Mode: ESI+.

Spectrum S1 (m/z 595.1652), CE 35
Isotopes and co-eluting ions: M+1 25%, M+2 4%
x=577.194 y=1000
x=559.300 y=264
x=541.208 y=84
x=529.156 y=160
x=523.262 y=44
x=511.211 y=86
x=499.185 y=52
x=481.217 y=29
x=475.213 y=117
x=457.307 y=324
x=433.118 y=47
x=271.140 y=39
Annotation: Best ion formula, uncertain: C27H31O15+. A better scan would help confirm this. Some main peaks are unassigned, so the spectrum may be mixed. Retention 37.1 min.

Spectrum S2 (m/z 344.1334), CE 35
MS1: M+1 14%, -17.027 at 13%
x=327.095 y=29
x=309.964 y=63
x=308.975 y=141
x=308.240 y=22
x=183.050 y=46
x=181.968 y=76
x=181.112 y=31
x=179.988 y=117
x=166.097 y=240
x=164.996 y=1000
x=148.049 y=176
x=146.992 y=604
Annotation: Composition C15H22NO8+; not identified further. A better scan would help confirm this. Some main peaks are unassigned, so the spectrum may be mixed. Retention 36.0 min.

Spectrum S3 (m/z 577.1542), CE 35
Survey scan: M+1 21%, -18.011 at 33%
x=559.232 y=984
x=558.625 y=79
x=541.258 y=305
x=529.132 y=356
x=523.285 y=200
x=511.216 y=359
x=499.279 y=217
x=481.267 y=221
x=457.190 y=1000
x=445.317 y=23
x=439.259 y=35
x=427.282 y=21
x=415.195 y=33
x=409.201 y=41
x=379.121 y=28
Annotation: Best ion formula, uncertain: C27H29O14+. Another ion of the same compound would help confirm this. Some main peaks are unassigned, so the spectrum may be mixed. Retention 36.8 min.

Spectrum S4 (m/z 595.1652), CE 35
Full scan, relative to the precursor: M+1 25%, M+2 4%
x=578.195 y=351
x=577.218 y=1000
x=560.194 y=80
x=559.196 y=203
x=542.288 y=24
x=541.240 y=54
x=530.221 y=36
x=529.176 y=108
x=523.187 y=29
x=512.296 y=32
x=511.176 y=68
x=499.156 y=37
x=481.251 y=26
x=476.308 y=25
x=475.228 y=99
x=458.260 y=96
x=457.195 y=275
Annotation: Best ion formula, uncertain: C27H31O15+. A better scan would help confirm this. Some main peaks are unassigned, so the spectrum may be mixed. Retention 36.6 min.

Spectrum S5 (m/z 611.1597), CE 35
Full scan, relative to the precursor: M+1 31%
x=449.095 y=1000 "C17H21O14+"
x=287.124 y=276
Annotation: Composition C27H31O16+; not identified further. A better scan would help confirm this. Estimated probability 0.95. Retention 35.9 min.

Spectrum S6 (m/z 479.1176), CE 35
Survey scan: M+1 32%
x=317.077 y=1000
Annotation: Best ion formula, uncertain: C22H23O12+. May be an in-source fragment. Some main peaks are unassigned, so the spectrum may be mixed. Retention 36.5 min.

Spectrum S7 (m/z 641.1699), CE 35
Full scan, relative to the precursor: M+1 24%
x=479.120 y=1000 "C22H23O12+"
x=317.134 y=275
Annotation: Best ion formula, uncertain: C28H33O17+. A better scan would help confirm this. Estimated probability 0.70. Retention 36.6 min.
Structure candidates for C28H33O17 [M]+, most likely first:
Petunidin 3,5-O-diglucoside, COc1cc(-c2[o+]c3cc(O)cc(OC4OC(CO)C(O)C(O)C4O)c3cc2OC2OC(CO)C(O)C(O)C2O)cc(O)c1O: 0.18
COc1cc(-c2[o+]c3cc(OC4OC(CO)C(O)C(O)C4O)cc(O)c3cc2OC2OC(CO)C(O)C(O)C2O)cc(O)c1O: 0.03
something else: 0.79

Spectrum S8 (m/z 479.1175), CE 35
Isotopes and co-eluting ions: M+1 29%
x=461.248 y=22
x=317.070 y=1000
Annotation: Best ion formula, uncertain: C22H23O12+. May be an in-source fragment. Retention 36.5 min.

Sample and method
Listed for the study as a whole: Petroselinum crispum, blank sample
Instrument: LTQ-FT (Thermo Fisher Scientific)
Sample: cultivar: Paramount; organism: Petroselinum crispum; tissue: shoot; treatment: cultivation shelf grown
Study: LC-MS analysis of parsley
